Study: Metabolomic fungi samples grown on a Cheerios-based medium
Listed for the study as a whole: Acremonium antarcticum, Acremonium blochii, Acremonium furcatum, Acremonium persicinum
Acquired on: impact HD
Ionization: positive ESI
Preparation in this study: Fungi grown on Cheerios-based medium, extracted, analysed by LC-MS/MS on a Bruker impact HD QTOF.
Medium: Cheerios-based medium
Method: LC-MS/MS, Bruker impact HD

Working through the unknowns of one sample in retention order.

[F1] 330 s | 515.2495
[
  mass=89.0595, height=28 C4H9O2+
  mass=97.0649, height=32 C6H9O+
  mass=99.0443, height=32 C5H7O2+
  mass=113.0581, height=28
  mass=123.0423, height=100
  mass=123.0812, height=88
  mass=137.0576, height=65
  mass=137.1003, height=33
  mass=153.0539, height=29 C8H9O3+
  mass=181.0833, height=73
  mass=183.0605, height=31
  mass=195.1007, height=67
  mass=197.0778, height=35
  mass=209.0777, height=34
  mass=223.0939, height=34 C8H11N6O2+
  mass=225.1133, height=28
  mass=237.1118, height=38
  mass=251.1246, height=41
  mass=253.1080, height=28
  mass=253.1405, height=28
  mass=255.1180, height=36
  mass=311.1474, height=47
]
Tentative composition C21H35N6O9+. The call may need more than this one scan. Confidence 0.65.

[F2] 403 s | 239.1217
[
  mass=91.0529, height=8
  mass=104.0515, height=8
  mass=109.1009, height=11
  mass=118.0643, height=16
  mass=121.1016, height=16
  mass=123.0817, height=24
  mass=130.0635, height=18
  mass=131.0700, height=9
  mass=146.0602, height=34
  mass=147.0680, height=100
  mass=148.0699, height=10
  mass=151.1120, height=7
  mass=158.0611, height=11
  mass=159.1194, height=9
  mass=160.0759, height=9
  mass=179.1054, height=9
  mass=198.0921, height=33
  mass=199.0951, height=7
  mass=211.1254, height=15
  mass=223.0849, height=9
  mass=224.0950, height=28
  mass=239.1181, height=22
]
Precursor loses CO to 211.1254. Low-mass fragments fit 121.1016 C9H13+, 109.1009 C8H13+. Formula: undetermined. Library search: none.

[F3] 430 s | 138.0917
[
  mass=77.0406, height=5
  mass=80.0491, height=5 C5H6N+
  mass=81.0589, height=8
  mass=91.0544, height=8 C7H7+
  mass=93.0639, height=7
  mass=94.0666, height=14
  mass=95.0500, height=5 C6H7O+
  mass=95.0741, height=9
  mass=96.0800, height=6 C6H10N+
  mass=105.0445, height=6
  mass=108.0825, height=12
  mass=120.0802, height=17 C8H10N+
  mass=121.0874, height=69
  mass=122.0937, height=16
  mass=123.0663, height=6
  mass=136.1133, height=5
  mass=138.0914, height=100 precursor
]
Likely formula C8H11NO ([M+H]+, ion C8H12NO+). This scan alone may not settle the call. Confidence 0.89.
Chance of each structure for C8H11NO [M+H]+: 10% 2-ethynyl-1-methyl-1-oxido-3,6-dihydro-2H-pyridin-1-ium, C#CC1CC=CC[N+]1(C)[O-]; 6% N,N-Dimethylaniline N-oxide, C[N+](C)([O-])c1ccccc1; 84% not listed

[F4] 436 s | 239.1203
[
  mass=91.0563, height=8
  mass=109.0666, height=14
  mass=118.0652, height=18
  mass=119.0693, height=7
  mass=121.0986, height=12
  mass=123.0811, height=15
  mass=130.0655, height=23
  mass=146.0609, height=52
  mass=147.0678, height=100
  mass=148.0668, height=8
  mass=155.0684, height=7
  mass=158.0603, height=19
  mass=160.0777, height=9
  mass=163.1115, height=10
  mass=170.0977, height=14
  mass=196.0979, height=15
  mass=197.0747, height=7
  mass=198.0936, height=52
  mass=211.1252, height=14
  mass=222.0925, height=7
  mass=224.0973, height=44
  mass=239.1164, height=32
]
Precursor loses CO to 211.1252. Low-mass fragments fit 118.0652 C8H8N+. Ranked ion formulas (unconfirmed): C12H19N2OS+ 0.50. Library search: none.

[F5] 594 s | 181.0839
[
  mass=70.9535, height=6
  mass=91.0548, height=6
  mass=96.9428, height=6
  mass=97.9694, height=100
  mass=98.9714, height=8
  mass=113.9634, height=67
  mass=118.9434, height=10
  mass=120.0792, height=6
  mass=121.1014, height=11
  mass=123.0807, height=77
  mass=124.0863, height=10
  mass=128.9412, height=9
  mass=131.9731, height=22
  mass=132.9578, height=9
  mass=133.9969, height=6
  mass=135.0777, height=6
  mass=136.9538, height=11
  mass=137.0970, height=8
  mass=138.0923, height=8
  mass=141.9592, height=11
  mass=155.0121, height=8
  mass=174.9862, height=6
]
Formula: undetermined. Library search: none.
